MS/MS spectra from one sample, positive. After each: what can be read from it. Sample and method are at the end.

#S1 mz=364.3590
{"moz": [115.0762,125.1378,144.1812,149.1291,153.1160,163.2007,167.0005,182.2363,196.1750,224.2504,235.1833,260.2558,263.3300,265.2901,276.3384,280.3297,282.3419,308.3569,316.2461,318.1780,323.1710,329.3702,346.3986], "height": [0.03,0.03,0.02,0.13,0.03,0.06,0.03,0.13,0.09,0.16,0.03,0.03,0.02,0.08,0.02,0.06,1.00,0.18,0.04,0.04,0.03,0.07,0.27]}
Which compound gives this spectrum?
Ion formula probably C24H46NO+. A better scan would help confirm this. Much of the strong signal is not assigned to this ion. RT 13.6 min.

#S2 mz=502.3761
{"moz": [93.0424,99.0008,121.0652,133.0866,147.0818,165.0917,177.1135,180.9868,207.0204,209.1187,221.1408,247.2067,264.2721,267.2498,271.1564,277.7878,291.2328,315.1847,324.0112,335.2608,359.2079,408.4002,410.2654,431.8477,485.3512,489.2447], "height": [0.06,0.05,0.44,1.00,0.07,0.68,0.25,0.06,0.06,0.22,0.06,0.35,0.13,0.06,0.08,0.06,0.61,0.13,0.11,0.07,0.53,0.06,0.07,0.08,0.15,0.06], "ann": ["","","C8H9O+","","C10H11O+","C10H13O2+","","","","C12H17O3+","","C17H27O+","","","C14H23O5+","","","","","","C18H31O7+","","","","C27H49O7+",""]}
Best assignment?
Tentatively CCCCCCCCCc1ccc(OCCOCCOCCOCCOCCOCCO)cc1 or a related isomer (C27H48O7, [M+NH4]+). Likely class: Benzene and substituted derivatives. (p = 0.51). RT 13.3 min.
Ranked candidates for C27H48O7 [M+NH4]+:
CCCCCCCCCc1ccc(OCCOCCOCCOCCOCCOCCO)cc1: 37%
CCCCCCC(C)(C)c1ccc(OCCOCCOCCOCCOCCOCCO)cc1: 29%
CCC(C)CCC(CC)c1ccc(OCCOCCOCCOCCOCCOCCO)cc1: 4%
other: 30%

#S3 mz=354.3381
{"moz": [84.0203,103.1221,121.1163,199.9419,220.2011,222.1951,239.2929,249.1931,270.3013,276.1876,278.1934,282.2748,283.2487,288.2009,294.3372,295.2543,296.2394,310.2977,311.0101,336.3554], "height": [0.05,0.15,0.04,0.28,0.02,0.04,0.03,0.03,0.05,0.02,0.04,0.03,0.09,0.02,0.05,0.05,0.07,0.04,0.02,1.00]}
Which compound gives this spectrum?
Ion formula probably C22H44NO2+. A better scan would help confirm this. Much of the strong signal is not assigned to this ion. RT 13.5 min.

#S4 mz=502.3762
{"moz": [109.0368,121.0653,133.0864,147.0811,147.8978,165.0916,171.9412,177.0346,177.1126,205.1018,209.1180,247.2059,271.1544,291.2326,335.2570,359.2086,413.8993,416.0533,485.3492], "height": [0.06,0.20,1.00,0.06,0.05,0.53,0.06,0.05,0.40,0.06,0.32,0.26,0.13,0.83,0.11,0.83,0.06,0.06,0.22], "ann": ["","C8H9O+","","C10H11O+","","C10H13O2+","","","","C16H13+","C12H17O3+","","C14H23O5+","","","C18H31O7+","","","C27H49O7+"]}
What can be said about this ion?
Tentatively CCCCCCCCCc1ccc(OCCOCCOCCOCCOCCOCCO)cc1 or a related isomer (C27H48O7, [M+NH4]+). Likely class: Benzene and substituted derivatives. (p = 0.51). RT 13.6 min.
Ranked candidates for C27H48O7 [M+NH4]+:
CCCCCCCCCc1ccc(OCCOCCOCCOCCOCCOCCO)cc1: 37%
CCCCCCC(C)(C)c1ccc(OCCOCCOCCOCCOCCOCCO)cc1: 29%
CCC(C)CCC(CC)c1ccc(OCCOCCOCCOCCOCCOCCO)cc1: 4%
other: 30%

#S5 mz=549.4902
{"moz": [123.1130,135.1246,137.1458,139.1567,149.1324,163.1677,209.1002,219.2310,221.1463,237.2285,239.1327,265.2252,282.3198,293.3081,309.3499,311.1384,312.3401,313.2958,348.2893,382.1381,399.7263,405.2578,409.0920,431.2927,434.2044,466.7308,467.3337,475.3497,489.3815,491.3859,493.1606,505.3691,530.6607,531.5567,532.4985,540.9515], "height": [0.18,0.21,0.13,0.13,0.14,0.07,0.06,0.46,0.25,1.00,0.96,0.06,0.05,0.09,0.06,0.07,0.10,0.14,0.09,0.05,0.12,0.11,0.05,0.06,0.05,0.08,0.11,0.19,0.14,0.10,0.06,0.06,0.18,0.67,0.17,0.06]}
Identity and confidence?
Ion formula probably C35H65O4+. A better scan would help confirm this. Much of the strong signal is not assigned to this ion. RT 13.4 min.

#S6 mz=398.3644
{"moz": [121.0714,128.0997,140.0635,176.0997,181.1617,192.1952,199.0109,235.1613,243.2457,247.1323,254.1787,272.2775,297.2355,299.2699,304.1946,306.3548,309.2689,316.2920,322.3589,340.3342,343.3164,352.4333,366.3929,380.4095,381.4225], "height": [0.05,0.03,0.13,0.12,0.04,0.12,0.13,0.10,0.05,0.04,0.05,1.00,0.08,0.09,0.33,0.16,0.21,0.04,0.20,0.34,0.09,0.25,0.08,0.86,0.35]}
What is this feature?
The ion is C24H48NO3+. A better scan would help confirm this. Much of the strong signal is not assigned to this ion. RT 13.5 min.

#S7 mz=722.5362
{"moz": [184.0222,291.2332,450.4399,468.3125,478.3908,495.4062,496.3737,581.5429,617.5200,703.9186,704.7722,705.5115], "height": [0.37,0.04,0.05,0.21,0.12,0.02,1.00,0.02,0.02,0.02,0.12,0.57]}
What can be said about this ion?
Ion formula probably C38H77NO9P+. A better scan would help confirm this. RT 13.7 min.

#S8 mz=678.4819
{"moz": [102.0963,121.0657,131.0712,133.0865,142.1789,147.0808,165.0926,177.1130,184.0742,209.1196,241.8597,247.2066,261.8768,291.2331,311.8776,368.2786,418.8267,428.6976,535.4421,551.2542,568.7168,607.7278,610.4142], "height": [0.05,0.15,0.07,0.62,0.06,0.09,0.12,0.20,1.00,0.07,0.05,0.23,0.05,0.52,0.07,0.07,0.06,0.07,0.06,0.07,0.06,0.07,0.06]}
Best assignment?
By mass alone: 147.0808 C10H11O+, 133.0865 C6H13O3+, 131.0712 C6H11O3+, 121.0657 C8H9O+. Often a marker: 133.0865 (polyethylene glycol unit); isomers are possible. RT 13.5 min.

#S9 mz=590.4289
{"moz": [121.0654,133.0866,133.9645,140.1606,147.0825,147.8363,165.0919,177.1135,209.1193,247.2063,253.7511,259.9012,262.1595,274.1865,291.2335,333.7434,339.8532,352.8578,447.2622,458.2389,472.2989,512.4832,560.2156], "height": [0.22,1.00,0.05,0.05,0.12,0.04,0.27,0.27,0.12,0.38,0.05,0.05,0.05,0.05,0.62,0.06,0.05,0.05,0.06,0.05,0.05,0.04,0.06], "ann": ["C8H9O+","","","","","","C10H13O2+","","C12H17O3+","C17H27O+","","","C19H20N+","","C19H31O2+","","","","C22H39O9+","","","",""]}
Annotation?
Tentatively CCCCCCCCCc1ccc(OCCOCCOCCOCCOCCOCCOCCOCCO)cc1 or a related isomer (C31H56O9, [M+NH4]+). (p = 0.52). RT 13.6 min.
Ranked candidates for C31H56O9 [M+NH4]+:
CCCCCCCCCc1ccc(OCCOCCOCCOCCOCCOCCOCCOCCO)cc1: 33%
CCC(C)CCC(CC)c1ccc(OCCOCCOCCOCCOCCOCCOCCOCCO)cc1: 4%
CCCCCCC(C)(C)c1ccc(OCCOCCOCCOCCOCCOCCOCCOCCO)cc1: 4%
CCCCC(CCCC)c1ccc(OCCOCCOCCOCCOCCOCCOCCOCCO)cc1: 3%
other: 56%

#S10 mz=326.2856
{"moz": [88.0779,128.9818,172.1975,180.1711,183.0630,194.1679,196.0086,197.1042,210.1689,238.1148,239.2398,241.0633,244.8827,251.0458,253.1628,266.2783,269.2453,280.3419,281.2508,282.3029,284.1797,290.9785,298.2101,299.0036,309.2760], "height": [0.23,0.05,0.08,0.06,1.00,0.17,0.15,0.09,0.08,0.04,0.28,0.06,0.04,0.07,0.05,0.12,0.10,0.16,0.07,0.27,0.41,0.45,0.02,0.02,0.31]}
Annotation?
Ion formula probably C23H36N+. A better scan would help confirm this. Much of the strong signal is not assigned to this ion. RT 13.5 min.

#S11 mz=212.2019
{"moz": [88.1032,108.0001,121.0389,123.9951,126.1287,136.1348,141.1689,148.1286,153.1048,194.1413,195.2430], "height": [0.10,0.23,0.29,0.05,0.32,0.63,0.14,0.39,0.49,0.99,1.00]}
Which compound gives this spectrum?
Ion C13H26NO+, likely [M+H]+ of C13H25NO; structure open. Much of the strong signal is not assigned to this ion. RT 13.6 min.

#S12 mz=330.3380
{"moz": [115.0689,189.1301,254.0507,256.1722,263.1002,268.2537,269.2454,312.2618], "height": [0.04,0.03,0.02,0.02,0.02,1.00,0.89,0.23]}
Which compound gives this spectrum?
Ion formula probably C20H44NO2+. A better scan would help confirm this. Much of the strong signal is not assigned to this ion. RT 13.5 min.

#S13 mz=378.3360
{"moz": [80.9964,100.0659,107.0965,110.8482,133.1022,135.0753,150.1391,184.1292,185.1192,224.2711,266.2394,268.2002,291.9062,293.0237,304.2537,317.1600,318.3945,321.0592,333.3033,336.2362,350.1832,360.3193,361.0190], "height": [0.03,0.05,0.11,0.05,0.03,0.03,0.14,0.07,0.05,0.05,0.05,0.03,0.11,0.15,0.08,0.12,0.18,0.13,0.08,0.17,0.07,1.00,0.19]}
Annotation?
The ion is C22H45NNaO2+. This ion alone may not settle the call. Much of the strong signal is not assigned to this ion. RT 13.4 min.

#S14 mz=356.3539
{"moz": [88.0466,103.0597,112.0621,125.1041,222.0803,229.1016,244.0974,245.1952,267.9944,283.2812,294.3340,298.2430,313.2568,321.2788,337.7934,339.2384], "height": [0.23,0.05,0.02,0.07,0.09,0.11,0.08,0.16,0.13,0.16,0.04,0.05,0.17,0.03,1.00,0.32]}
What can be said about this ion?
The ion is C22H46NO2+. Much of the strong signal is not assigned to this ion. RT 13.3 min.

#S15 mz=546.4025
{"moz": [110.1118,121.0654,130.0281,133.0866,140.8935,150.1856,163.2116,165.0920,177.1135,191.7858,208.9827,209.1184,212.8296,247.2072,290.1819,290.2108,291.2340,294.0568,315.1816,324.0057,335.2591,380.3214,388.0423,403.2362,467.9056,529.3752,535.7844,537.9340,546.3971], "height": [0.04,0.11,0.04,1.00,0.04,0.04,0.04,0.34,0.33,0.07,0.04,0.22,0.04,0.28,0.05,0.04,0.55,0.04,0.08,0.05,0.10,0.04,0.06,0.26,0.04,0.15,0.04,0.04,0.08], "ann": ["","C8H9O+","","","","","","C10H13O2+","","","","C12H17O3+","","C17H27O+","","","C19H31O2+","","C16H27O6+","","","","","","","C29H53O8+","","","C29H56NO8+ precursor"]}
Identity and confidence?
Tentatively CCCCCCCCCc1ccc(OCCOCCOCCOCCOCCOCCOCCO)cc1 or a related isomer (C29H52O8, [M+NH4]+). (p = 0.51). RT 13.4 min.
Ranked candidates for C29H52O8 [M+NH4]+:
CCCCCCCCCc1ccc(OCCOCCOCCOCCOCCOCCOCCO)cc1: 21%
CCCCCCC(C)(C)c1ccc(OCCOCCOCCOCCOCCOCCOCCO)cc1: 17%
other: 62%

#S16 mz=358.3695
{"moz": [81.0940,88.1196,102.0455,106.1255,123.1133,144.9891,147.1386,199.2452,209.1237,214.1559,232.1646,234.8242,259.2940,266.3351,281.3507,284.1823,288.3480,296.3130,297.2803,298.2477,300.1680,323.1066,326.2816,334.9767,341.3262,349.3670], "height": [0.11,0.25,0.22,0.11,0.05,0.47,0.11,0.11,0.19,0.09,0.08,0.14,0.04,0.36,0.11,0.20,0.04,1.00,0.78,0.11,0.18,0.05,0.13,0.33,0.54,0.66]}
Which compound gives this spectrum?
Ion formula probably C22H48NO2+. RT 13.4 min.

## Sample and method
Organism: Homo sapiens
Mass spectrometer: LTQ Orbitrap Velos
Treatment: viral protein NSP7 plasmid
Material: cells
Strain: HEK293T
Time: 48 h
Project: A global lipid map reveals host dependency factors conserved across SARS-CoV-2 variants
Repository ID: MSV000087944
